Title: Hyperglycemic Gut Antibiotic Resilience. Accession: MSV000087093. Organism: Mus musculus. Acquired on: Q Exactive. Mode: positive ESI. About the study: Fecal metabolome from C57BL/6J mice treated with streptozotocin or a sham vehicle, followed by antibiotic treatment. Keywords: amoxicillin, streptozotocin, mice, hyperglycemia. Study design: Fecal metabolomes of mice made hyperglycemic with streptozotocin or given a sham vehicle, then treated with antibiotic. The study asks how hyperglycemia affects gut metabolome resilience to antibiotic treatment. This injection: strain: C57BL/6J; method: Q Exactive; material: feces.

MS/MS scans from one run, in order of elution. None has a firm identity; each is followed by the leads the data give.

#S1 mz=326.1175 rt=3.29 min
70.0652 17 C4H8N+
72.0806 7 C4H10N+
82.0650 6 C5H8N+
84.0807 64 C5H10N+
86.0964 10 C5H12N+
153.0474 6 C7H9N2S+
193.0795 41 C10H13N2S+
199.0536 9 C8H11N2O2S+
239.0845 70 C11H15N2O2S+
255.0849 6
273.0959 9
282.1269 26 C13H20N3O2S+
291.1072 6
326.1159 100 precursor
Call: C14H20N3O4S+; most likely C14H19N3O4S as [M+H]+. No structure assigned. Confidence 0.71.

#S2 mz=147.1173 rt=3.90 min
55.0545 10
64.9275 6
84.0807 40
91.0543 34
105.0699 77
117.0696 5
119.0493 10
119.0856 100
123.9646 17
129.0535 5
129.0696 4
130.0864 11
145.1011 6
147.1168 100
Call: Precursor loses C2H4 to 119.0856, C3H6 to 105.0699, C4H8 to 91.0543. Small ions: 145.1011 C11H13+, 119.0856 C9H11+, 117.0696 C9H9+, 105.0699 C8H9+, 91.0543 C7H7+, 55.0545 C4H7+. Often a marker: 91.0543 (benzyl or tropylium); isomers are possible. Formula: undetermined. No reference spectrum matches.

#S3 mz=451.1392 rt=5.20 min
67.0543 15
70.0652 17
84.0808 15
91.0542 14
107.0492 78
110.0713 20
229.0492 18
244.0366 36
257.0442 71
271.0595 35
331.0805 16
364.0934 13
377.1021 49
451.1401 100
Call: Small ions: 107.0492 C7H7O+, 91.0542 C7H7+, 84.0808 C5H10N+, 70.0652 C4H8N+, 67.0543 C5H7+. Often a marker: 91.0542 (benzyl or tropylium), 84.0808 (lysine or pipecolate immonium), 70.0652 (proline immonium); isomers are possible. Formula: undetermined. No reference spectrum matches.
